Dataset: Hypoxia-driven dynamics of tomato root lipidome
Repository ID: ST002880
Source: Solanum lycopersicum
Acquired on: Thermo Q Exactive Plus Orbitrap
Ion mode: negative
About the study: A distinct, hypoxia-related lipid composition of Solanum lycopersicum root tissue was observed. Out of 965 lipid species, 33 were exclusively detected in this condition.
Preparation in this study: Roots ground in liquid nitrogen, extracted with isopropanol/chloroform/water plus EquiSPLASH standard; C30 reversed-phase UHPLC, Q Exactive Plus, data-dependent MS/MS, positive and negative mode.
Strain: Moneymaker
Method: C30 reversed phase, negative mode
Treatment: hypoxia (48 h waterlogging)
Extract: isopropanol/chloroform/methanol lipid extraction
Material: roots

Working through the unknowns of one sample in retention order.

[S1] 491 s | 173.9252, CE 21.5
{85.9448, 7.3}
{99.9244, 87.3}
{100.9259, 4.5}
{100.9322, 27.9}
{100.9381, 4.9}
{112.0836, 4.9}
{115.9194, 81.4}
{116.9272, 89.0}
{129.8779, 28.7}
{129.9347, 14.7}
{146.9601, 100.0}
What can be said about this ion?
Reads as inorganic or metal-containing ion.

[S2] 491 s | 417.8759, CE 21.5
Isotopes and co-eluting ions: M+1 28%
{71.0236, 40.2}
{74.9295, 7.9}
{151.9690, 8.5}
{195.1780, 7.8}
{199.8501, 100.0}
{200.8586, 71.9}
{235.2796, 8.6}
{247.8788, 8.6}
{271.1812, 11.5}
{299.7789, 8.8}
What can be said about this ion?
Reads as inorganic or metal-containing ion.

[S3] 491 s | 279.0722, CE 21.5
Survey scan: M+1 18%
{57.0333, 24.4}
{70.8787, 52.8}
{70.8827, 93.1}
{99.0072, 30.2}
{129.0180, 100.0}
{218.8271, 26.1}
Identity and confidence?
Tentative composition C10H15O9-. This scan alone may not settle the call.
